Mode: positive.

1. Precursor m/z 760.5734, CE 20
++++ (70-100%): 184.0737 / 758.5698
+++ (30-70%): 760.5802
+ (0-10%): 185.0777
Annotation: Tentatively the lipid PC 34:2 (C42H80NO8P, [M+H]+). What was isolated is the M+2 isotope of that ion. Retention time: 373 s.

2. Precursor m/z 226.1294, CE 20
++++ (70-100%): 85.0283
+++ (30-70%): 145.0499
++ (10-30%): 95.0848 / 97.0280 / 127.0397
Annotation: Peaks explained: 145.0499 C6H9O4+, 127.0397 C6H7O3+, 85.0283 C4H5O2+. [M+NH4]+ of C8H16O6; a weak lead is Eleutheroside C, CCOC1OC(CO)C(O)C(O)C1O or something close to it. Retention time: 390 s.
Ranked candidates for C8H16O6 [M+NH4]+: Eleutheroside C, CCOC1OC(CO)C(O)C(O)C1O, p=0.52; something else, p=0.48

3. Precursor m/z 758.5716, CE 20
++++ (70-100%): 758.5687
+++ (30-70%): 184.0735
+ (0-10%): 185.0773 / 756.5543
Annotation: Likely formula C42H80NO8P ([M+H]+, ion C42H81NO8P+). Class: Glycerophospholipids. Retention time: 364 s.

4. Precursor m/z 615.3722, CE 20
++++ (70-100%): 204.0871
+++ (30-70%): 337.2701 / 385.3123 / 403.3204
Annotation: Ion formula C32H55O11+; adduct and structure open. A better scan would help confirm this. Some main peaks are unassigned, so the spectrum may be mixed. Retention time: 363 s.

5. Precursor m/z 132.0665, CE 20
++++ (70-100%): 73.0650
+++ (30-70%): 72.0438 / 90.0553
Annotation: Neutral losses: C2H2O to 90.0553. Main product ions: 90.0553 C3H8NO2+, 73.0650 C4H9O+, 72.0438 C3H6NO+. Likely formula C5H9NO3 ([M+H]+, ion C5H10NO3+). Retention time: 371 s.
Ranked candidates for C5H9NO3 [M+H]+: N-Acetyl-beta-alanine, CC(=O)NCCC(=O)O, p=0.08; N-acetylalanine, CC(=O)NC(C)C(=O)O, p=0.04; something else, p=0.88

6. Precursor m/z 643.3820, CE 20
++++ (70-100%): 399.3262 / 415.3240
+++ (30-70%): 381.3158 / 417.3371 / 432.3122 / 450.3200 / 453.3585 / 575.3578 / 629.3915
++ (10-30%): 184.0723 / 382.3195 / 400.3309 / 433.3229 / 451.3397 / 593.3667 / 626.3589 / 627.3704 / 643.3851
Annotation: Neutral losses: NH3 to 626.3589. Likely formula C32H51NO11 ([M+NH4]+, ion C32H55N2O11+). A better scan would help confirm this. Retention time: 355 s.
Ranked candidates for C32H51NO11 [M+NH4]+: Glycochenodeoxycholic acid 3-glucuronide, CC(CCC(=O)NCC(=O)O)C1CCC2C3C(O)CC4CC(OC5OC(C(=O)O)C(O)C(O)C5O)CCC4(C)C3CCC12C, p=0.13; CC(CCC(=O)NCC(=O)O)C1CCC2C3CCC4CC(OC5OC(C(=O)O)C(O)C(O)C5O)CCC4(C)C3CC(O)C12C (in silico), p=0.05; something else, p=0.82

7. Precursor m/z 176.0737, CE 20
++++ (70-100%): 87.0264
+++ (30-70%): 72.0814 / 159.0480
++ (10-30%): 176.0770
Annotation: Neutral losses: NH3 to 159.0480. Likely formula C7H13NO2S ([M+H]+, ion C7H14NO2S+). Retention time: 354 s.

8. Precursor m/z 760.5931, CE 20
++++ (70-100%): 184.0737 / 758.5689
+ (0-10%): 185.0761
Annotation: Ion formula C42H83NO8P+; adduct and structure open. Retention time: 392 s.

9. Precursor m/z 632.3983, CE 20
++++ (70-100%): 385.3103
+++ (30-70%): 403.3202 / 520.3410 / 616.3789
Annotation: Ion formula C32H58NO11+; adduct and structure open. Another ion of the same compound would help confirm this. Retention time: 362 s.

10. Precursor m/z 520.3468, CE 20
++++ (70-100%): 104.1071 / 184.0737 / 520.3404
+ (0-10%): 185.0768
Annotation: Likely formula C26H50NO7P ([M+H]+, ion C26H51NO7P+). Class: Glycerophospholipids. Retention time: 385 s.

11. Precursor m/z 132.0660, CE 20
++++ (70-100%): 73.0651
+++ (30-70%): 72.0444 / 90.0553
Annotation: Neutral losses: C2H2O to 90.0553, C2H4O2 to 72.0444. Main product ions: 90.0553 C3H8NO2+, 73.0651 C4H9O+, 72.0444 C3H6NO+. Likely formula C5H9NO3 ([M+H]+, ion C5H10NO3+). Class: Carboxylic acids and derivatives. Retention time: 369 s.
Ranked candidates for C5H9NO3 [M+H]+: N-Acetyl-beta-alanine, CC(=O)NCCC(=O)O, p=0.08; N-acetylalanine, CC(=O)NC(C)C(=O)O, p=0.04; something else, p=0.88

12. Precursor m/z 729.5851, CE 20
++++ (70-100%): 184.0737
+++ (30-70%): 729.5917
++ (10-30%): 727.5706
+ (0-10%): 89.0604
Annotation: Likely formula C41H81N2O6P ([M+H]+, ion C41H82N2O6P+). Retention time: 358 s.

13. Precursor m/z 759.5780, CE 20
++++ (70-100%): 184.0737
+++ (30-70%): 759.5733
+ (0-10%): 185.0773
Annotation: Best ion formula, uncertain: C42H81NO8P+. What was isolated is the M+1 isotope of that ion. Retention time: 360 s.

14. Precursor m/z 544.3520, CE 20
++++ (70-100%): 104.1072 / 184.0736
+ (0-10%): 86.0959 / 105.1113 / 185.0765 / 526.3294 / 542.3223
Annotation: Low-mass fragments fit 104.1072 C5H14NO+, 86.0959 C5H12N+. Commonly read as 104.1072 (choline), though other structures fit. No confident formula. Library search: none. Retention time: 363 s.

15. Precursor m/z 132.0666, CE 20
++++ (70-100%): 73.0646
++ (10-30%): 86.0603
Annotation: Neutral losses: CH2O2 to 86.0603. Likely formula C5H9NO3 ([M+H]+, ion C5H10NO3+). Class: Carboxylic acids and derivatives. Retention time: 362 s.
Ranked candidates for C5H9NO3 [M+H]+: N-acetylalanine, CC(=O)NC(C)C(=O)O, p=0.18; 4-hydroxybut-2-enyl carbamate, NC(=O)OCC=CCO, p=0.06; 4-hydroxyproline, O=C(O)C1CC(O)CN1, p=0.06; something else, p=0.70

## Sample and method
Sample origin: Homo sapiens
Mass spectrometer: Bruker Impact II QqTOF
Sample metadata: clinical group: compensated NAFLD-related cirrhosis; material: serum; method: HILIC; SeQuant ZIC-pHILIC Column; Bruker Impact II QqTOF; chromatography: HILIC; SeQuant ZIC-pHILIC Column
Project: Cirrhosis-related metabolomics study
